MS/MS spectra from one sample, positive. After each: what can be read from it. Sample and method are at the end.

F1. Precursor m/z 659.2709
big peaks: 106.0656 [C7H8N+], 132.0446 [C8H6NO+], 225.1025 [C14H13N2O+]. mid-size peaks: 93.0551 [C3H9O3+], 150.0552 [C8H8NO2+], 190.1227 [C12H16NO+], 317.1490 [C14H23NO7+•]. small peaks: 75.0449 [C3H7O2+], 95.0495, 109.0652, 172.1120, 224.0928 [C11H14NO4+], 299.1402, 343.1279, 493.1832, 567.2231.
Assignment: C35H39N4O9+; most likely C35H38N4O9 as [M+H]+. No structure assigned. Likely class: Benzene and substituted derivatives. Confidence 0.89. It comes off at 480 s.
Ranked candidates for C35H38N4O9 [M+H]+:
  O=C(Nc1ccc(Cc2ccc(NC(=O)OCC(O)CO)cc2)cc1)Nc1ccc(Cc2ccc(NC(=O)OCC(O)CO)cc2)cc1 (in silico): 0.20
  other: 0.80

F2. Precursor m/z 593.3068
big peaks: 401.1711 [C21H25N2O6+ (C9H20O4 lost)]. mid-size peaks: 99.0810 [C6H11O+], 132.0446 [C8H6NO+], 150.0551 [C8H8NO2+]. small peaks: 75.0447 [C3H7O2+], 79.0549, 81.0706 [C6H9+], 85.0655 [C5H9O+], 93.0553 [C3H9O3+], 93.0702, 95.0496 [C6H7O+], 97.0653 [C6H9O+], 105.0703, 106.0655 [C7H8N+], 107.0860, 109.0651, 121.0650, 121.1016, 123.0804, 135.0807, 143.1067 [C8H15O2+], 157.1227 [C9H17O2+], 190.0864, 251.1842, 269.0918, 343.1288.
Assignment: Ion formula probably C30H45N2O10+. Confidence 0.60. It comes off at 483 s.

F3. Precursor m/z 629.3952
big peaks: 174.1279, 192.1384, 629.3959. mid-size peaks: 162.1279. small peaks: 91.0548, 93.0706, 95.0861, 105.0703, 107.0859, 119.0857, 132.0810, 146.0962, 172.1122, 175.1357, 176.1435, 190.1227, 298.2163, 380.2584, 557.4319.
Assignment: Small ions: 174.1279 C12H16N+, 162.1279 C11H16N+, 119.0857 C9H11+, 107.0859 C8H11+, 95.0861 C7H11+. No formula scored well. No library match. It comes off at 487 s.

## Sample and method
Source given for the study: environmental samples
MS platform: Q Exactive
Preparation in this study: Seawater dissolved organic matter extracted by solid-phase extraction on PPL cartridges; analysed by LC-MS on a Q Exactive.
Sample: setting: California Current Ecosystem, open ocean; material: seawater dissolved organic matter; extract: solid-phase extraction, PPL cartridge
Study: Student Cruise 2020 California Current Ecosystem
Tags: DOM, Ocean, CCE
Repository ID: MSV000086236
